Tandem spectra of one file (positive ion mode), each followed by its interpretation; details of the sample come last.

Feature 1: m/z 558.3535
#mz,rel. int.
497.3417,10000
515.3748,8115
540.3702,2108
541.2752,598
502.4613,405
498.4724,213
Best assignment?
The ion is C27H54NNaO7P+. This ion alone may not settle the call. Elutes at 28.2 min.

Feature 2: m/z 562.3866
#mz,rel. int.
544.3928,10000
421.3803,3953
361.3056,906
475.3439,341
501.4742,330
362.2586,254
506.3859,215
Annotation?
The ion is C29H57NO7P+. A better scan would help confirm this. Some main peaks are unassigned, so the spectrum may be mixed. Elutes at 29.3 min.

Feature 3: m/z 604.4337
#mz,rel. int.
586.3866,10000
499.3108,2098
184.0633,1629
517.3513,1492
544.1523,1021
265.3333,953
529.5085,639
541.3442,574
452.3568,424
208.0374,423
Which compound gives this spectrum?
The ion is C32H63NO7P+. A better scan would help confirm this. Elutes at 28.9 min.

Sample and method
Sample origin: Homo sapiens
Instrument: LTQ Orbitrap Velos
Study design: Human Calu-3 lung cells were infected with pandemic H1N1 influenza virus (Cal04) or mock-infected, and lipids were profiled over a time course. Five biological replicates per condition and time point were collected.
Preparation in this study: MPLEx chloroform/methanol extraction of cell monolayers; lipid (organic) phase analysed by LC-MS/MS on an LTQ Orbitrap Velos, positive mode, C18 (HSST3) column.
Sample metadata: time: 36 h; strain: Calu-3; material: cultured lung cells, lipid extract; method: lipidomics LC-MS/MS, positive mode, C18 column, LTQ Orbitrap Velos; extract: MPLEx chloroform/methanol, organic phase (lipids); treatment: mock infection
Project: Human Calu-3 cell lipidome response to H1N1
Tags: omics, lipidomics, H7N9
